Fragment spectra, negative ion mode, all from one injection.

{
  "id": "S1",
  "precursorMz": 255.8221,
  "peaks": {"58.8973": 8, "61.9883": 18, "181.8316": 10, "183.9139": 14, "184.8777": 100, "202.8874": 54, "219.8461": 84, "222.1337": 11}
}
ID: Reads as inorganic or metal-containing ion. Estimated probability 0.80. It comes off at 1663 s. CE 53.

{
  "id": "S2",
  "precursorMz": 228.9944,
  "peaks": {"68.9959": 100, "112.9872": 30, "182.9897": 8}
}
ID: Assigned ions: 182.9897 C3HF6O2-, 68.9959 CF3-. Ion formula probably C4H3F6O4-. Estimated probability 0.84. It comes off at 1688 s. CE 53.

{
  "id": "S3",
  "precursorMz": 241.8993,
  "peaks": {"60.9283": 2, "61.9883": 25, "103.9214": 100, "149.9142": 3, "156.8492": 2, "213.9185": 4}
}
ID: Reads as inorganic or metal-containing ion. Estimated probability 0.80. It comes off at 1663 s. CE 53.

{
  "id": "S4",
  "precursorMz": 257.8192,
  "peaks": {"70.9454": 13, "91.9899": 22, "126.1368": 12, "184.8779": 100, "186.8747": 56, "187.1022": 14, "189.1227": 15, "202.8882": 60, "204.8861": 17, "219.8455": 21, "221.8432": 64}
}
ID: Reads as inorganic or metal-containing ion. Estimated probability 0.80. It comes off at 1673 s. CE 53.

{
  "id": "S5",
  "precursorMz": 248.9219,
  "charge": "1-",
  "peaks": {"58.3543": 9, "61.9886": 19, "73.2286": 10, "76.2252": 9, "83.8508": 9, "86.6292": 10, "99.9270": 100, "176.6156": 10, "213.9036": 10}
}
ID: Reads as inorganic or metal-containing ion. This scan alone may not settle the call. Estimated probability 0.78. It comes off at 1682 s. CE 53.

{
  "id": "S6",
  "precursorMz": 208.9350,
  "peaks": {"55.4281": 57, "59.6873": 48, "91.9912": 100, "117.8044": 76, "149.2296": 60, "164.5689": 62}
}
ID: Reads as inorganic or metal-containing ion. This scan alone may not settle the call. Estimated probability 0.78. It comes off at 1657 s. CE 53.

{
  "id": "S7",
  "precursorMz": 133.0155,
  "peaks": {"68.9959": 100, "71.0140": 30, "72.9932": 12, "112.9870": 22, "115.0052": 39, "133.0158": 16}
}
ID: Ion formula probably C5HN4O-. This scan alone may not settle the call. The spectrum may be mixed. It comes off at 1673 s. CE 53.

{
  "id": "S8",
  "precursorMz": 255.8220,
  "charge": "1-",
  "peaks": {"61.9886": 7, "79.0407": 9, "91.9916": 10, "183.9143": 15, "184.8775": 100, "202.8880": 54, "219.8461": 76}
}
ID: Reads as inorganic or metal-containing ion. Estimated probability 0.80. It comes off at 1689 s. CE 53.

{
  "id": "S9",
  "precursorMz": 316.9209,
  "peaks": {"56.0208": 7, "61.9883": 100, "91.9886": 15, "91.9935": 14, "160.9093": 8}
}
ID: Ion formula probably C7H8ClO6P2S-. This scan alone may not settle the call. Much of the strong signal is not assigned to this ion. It comes off at 1667 s. CE 53.

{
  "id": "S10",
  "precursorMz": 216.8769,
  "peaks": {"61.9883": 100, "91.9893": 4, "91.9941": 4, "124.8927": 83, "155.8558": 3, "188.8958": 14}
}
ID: Reads as inorganic or metal-containing ion. Estimated probability 0.80. It comes off at 1679 s. CE 53.

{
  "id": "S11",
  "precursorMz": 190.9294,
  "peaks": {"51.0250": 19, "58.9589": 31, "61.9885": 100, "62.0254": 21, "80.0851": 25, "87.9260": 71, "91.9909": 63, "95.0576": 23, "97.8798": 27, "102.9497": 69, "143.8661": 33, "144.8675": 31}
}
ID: Reads as inorganic or metal-containing ion. This scan alone may not settle the call. Estimated probability 0.78. It comes off at 1670 s. CE 53.

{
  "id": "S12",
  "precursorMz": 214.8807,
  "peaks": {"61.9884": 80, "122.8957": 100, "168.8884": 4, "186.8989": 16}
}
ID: Reads as inorganic or metal-containing ion. Estimated probability 0.80. It comes off at 1673 s. CE 53.

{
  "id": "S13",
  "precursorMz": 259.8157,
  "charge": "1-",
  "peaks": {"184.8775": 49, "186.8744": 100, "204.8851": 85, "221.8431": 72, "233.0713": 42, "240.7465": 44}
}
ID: Reads as inorganic or metal-containing ion. Estimated probability 0.80. It comes off at 1683 s. CE 53.

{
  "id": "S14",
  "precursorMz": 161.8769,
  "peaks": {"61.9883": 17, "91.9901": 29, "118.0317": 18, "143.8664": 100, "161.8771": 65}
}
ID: Reads as inorganic or metal-containing ion. This scan alone may not settle the call. Estimated probability 0.78. It comes off at 1663 s. CE 53.

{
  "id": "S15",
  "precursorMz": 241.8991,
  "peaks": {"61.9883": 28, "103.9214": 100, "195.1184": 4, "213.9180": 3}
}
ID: Reads as inorganic or metal-containing ion. Estimated probability 0.80. It comes off at 1689 s. CE 53.

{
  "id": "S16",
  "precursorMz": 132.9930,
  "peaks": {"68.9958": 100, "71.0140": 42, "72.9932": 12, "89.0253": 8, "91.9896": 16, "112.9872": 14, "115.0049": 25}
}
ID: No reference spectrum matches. Formula: undetermined. Low-mass fragments fit 71.0140 C3H3O2-. The spectrum may be mixed. It comes off at 1666 s. CE 53.

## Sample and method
Species: Mus musculus
Acquired on: Thermo Q Exactive Orbitrap
Material: duodenum intestinal content
Treatment: intracerebroventricular leptin
Time: 4 h after injection
Dose: 3 µg per mouse
Run details: chromatography: HILIC; Merck SeQuant ZIC-HILIC (150 x 2.1 mm, 5 µm); treatment group: Leptin
Data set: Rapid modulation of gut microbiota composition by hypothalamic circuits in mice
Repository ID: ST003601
